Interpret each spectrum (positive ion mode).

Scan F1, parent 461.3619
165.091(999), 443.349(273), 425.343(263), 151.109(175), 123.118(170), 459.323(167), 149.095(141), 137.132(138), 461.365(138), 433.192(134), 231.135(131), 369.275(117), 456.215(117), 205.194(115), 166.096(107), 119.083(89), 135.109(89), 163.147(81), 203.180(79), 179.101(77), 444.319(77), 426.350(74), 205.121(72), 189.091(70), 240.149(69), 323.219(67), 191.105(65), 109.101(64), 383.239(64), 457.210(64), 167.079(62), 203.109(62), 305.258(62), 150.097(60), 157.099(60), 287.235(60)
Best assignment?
Ion formula C29H49O4+; adduct and structure open. This scan alone may not settle the call. RT 367 s.

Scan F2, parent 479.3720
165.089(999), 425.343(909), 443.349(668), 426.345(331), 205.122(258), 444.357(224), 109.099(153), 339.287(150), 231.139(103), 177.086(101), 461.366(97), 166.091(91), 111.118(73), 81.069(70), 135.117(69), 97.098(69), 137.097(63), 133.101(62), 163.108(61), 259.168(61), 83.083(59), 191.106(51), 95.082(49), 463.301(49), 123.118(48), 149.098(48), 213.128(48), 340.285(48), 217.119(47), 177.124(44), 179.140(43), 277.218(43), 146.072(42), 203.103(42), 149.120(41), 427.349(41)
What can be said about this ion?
Ion formula C29H51O5+; adduct and structure open. This scan alone may not settle the call. (p = 0.93). RT 367 s.
Peak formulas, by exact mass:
443.349: C29H47O3+ (loss of 2 H2O)
339.287: C21H39O3+
259.168: C17H23O2+
217.119: C14H17O2+
203.103: C13H15O2+
179.140: C12H19O+
177.124: C12H17O+
165.089: C10H13O2+
109.099: C8H13+
81.069: C6H9+

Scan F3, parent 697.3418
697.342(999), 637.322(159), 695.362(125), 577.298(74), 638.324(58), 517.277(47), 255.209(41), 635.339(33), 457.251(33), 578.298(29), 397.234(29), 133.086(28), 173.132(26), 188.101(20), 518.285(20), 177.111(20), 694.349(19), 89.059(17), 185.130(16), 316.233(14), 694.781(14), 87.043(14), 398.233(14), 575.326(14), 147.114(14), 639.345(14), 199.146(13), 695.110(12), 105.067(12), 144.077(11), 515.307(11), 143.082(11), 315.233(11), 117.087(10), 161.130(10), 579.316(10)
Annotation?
Neutral losses: C2H4O2 to 637.322, C6H12O6 to 517.277. By mass alone: 161.130 C12H17+, 89.059 C4H9O2+, 87.043 C4H7O2+. RT 368 s.

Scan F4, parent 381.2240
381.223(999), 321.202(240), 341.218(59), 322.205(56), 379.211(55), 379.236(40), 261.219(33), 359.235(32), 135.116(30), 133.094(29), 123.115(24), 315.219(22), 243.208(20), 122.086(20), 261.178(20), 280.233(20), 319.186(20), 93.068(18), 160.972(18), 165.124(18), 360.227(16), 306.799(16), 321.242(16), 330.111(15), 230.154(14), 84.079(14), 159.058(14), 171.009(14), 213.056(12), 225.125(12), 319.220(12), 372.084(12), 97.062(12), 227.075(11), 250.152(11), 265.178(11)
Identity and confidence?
Tentative composition C19H34NaO6+. This scan alone may not settle the call. (p = 0.79). RT 368 s.
Peak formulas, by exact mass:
381.223: C19H34NaO6+ precursor
319.220: C18H32NaO3+ (loss of CH2O3)
265.178: C16H25O3+
261.219: C18H29O+
261.178: C15H26NaO2+
243.208: C18H27+
225.125: C16H17O+
165.124: C9H18NaO+
135.116: C10H15+
123.115: C9H15+
97.062: C4H10NaO+

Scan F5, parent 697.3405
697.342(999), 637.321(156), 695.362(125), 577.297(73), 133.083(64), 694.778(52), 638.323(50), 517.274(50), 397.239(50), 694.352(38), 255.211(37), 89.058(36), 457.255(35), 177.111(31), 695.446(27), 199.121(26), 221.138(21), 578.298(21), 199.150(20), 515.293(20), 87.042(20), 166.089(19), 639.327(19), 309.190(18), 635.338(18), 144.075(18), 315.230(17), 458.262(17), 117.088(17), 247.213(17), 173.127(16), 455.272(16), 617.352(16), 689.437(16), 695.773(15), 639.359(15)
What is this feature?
Neutral losses: C2H4O2 to 637.321, C6H12O6 to 517.274. By mass alone: 89.058 C4H9O2+, 87.042 C4H7O2+. RT 369 s.

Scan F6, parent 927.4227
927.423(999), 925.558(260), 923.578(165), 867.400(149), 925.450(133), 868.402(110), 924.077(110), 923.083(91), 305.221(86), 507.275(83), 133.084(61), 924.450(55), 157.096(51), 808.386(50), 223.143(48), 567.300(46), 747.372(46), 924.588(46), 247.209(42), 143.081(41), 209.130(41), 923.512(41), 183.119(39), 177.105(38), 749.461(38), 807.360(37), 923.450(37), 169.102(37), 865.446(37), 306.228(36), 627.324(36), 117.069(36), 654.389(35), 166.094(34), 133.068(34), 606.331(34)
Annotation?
Tentative composition C47H68NaO17+. RT 370 s.

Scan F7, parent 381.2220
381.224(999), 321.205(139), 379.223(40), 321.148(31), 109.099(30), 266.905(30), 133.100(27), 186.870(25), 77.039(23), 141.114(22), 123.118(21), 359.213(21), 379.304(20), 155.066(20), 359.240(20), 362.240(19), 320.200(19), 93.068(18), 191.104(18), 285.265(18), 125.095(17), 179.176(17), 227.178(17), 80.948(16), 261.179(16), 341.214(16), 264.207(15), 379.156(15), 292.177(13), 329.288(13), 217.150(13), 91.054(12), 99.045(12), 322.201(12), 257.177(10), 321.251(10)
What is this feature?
Tentative composition C19H34NaO6+. This scan alone may not settle the call. RT 370 s.

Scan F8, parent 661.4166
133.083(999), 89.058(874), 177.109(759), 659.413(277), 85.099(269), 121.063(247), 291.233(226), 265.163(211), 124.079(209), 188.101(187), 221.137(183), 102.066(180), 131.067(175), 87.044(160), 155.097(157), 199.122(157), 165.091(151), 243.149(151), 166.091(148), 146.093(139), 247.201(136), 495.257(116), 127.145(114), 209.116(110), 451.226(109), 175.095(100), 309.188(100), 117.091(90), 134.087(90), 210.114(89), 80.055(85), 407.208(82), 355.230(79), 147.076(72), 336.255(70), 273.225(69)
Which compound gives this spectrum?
By mass alone: 127.145 C9H19+, 117.091 C6H13O2+, 89.058 C4H9O2+, 87.044 C4H7O2+, 85.099 C6H13+. RT 370 s.

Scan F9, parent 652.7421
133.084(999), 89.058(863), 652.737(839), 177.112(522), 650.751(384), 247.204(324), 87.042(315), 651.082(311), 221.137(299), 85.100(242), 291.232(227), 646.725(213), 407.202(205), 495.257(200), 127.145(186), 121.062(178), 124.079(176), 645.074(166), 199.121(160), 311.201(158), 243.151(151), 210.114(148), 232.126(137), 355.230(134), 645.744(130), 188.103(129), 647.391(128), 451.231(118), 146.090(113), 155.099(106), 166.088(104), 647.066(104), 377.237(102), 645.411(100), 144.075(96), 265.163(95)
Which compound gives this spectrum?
By mass alone: 89.058 C4H9O2+, 87.042 C4H7O2+, 85.100 C6H13+. RT 372 s.

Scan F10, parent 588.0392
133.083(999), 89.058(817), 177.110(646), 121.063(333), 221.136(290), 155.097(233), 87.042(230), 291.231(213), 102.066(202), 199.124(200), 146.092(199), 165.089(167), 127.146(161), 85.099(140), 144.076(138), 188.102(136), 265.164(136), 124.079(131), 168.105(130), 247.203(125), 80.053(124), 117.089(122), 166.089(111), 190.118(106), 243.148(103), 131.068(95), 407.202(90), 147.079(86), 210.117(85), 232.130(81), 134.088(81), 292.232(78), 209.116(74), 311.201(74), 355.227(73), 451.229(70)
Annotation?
By mass alone: 127.146 C9H19+, 89.058 C4H9O2+, 87.042 C4H7O2+, 85.099 C6H13+. RT 373 s.

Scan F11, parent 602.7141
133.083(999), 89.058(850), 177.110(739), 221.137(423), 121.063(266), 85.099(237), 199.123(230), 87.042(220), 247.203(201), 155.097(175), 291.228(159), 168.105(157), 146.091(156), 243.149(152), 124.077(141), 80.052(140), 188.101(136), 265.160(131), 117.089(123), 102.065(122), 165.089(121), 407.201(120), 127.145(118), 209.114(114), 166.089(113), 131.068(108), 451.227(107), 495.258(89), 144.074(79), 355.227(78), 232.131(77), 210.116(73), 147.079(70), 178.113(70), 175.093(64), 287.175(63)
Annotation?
By mass alone: 144.074 C5H10N3O2+, 89.058 C4H9O2+, 87.042 C4H7O2+, 85.099 C6H13+. RT 374 s.

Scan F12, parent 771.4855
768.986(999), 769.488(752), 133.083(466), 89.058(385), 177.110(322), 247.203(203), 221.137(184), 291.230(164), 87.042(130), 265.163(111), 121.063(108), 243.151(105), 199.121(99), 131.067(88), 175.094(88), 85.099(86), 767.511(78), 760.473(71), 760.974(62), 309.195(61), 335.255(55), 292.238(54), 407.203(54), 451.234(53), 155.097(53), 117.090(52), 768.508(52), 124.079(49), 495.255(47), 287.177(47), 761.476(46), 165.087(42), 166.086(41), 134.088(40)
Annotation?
Tentative composition C39H72NaO13+. This scan alone may not settle the call. (p = 0.69). RT 374 s.
Peak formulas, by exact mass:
335.255: C21H35O3+
291.230: C19H31O2+
287.177: C22H23+
265.163: C12H25O6+
247.203: C17H27O+
221.137: C10H21O5+
177.110: C8H17O4+
175.094: C8H15O4+
165.087: C8H14NaO2+
133.083: C6H13O3+
121.063: C8H9O+
117.090: C6H13O2+
89.058: C4H9O2+
87.042: C4H7O2+
85.099: C6H13+
Possible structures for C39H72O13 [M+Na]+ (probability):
30% CCCCCCCCCc1ccc(OCCOCCOCCOCCOCCOCCOCCOCCOCCOCCOCCOCCO)cc1
5% CCCCCCC(C)(C)c1ccc(OCCOCCOCCOCCOCCOCCOCCOCCOCCOCCOCCOCCO)cc1
65% not listed

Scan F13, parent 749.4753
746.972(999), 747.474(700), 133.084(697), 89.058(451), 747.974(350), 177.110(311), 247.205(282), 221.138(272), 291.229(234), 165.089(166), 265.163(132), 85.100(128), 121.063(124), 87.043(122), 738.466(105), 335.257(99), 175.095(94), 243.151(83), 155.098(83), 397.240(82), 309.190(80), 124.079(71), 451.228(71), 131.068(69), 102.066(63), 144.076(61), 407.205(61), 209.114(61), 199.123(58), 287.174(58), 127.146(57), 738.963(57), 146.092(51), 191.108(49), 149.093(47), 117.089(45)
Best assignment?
By mass alone: 127.146 C9H19+, 89.058 C4H9O2+, 87.043 C4H7O2+, 85.100 C6H13+. RT 374 s.

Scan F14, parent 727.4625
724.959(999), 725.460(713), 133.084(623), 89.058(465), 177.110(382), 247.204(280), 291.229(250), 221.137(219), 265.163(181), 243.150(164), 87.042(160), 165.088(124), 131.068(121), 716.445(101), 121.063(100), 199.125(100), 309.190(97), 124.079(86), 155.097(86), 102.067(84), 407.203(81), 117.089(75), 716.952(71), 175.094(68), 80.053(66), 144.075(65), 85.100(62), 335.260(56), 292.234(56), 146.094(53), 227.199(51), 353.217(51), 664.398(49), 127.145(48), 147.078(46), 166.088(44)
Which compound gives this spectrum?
By mass alone: 89.058 C4H9O2+, 87.042 C4H7O2+, 85.100 C6H13+. RT 375 s.

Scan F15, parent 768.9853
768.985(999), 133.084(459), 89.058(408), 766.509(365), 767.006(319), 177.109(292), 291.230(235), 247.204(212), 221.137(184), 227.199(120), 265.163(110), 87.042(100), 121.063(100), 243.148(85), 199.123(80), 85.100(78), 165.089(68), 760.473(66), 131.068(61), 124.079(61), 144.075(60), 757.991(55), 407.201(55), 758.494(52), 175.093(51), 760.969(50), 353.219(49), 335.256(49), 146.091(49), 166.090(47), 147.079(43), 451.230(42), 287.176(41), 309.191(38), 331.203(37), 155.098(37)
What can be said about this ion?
By mass alone: 89.058 C4H9O2+, 87.042 C4H7O2+, 85.100 C6H13+. RT 375 s.

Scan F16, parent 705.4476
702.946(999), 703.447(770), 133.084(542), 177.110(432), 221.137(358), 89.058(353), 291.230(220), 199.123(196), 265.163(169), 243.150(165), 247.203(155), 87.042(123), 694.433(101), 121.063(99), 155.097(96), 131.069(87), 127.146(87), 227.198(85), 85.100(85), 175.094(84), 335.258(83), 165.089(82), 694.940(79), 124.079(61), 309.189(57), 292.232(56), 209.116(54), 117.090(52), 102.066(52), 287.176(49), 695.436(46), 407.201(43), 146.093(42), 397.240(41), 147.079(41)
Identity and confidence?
By mass alone: 127.146 C9H19+, 117.090 C6H13O2+, 89.058 C4H9O2+, 87.042 C4H7O2+, 85.100 C6H13+. RT 376 s.

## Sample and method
Source: Homo sapiens
Mass spectrometer: maXis
Preparation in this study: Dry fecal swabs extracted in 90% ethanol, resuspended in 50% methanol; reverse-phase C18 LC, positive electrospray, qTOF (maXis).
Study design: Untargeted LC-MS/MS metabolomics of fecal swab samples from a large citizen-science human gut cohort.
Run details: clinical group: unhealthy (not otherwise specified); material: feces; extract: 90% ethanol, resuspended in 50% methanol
Project: AmericanGut3K dataset
Tags: Fecal
Repository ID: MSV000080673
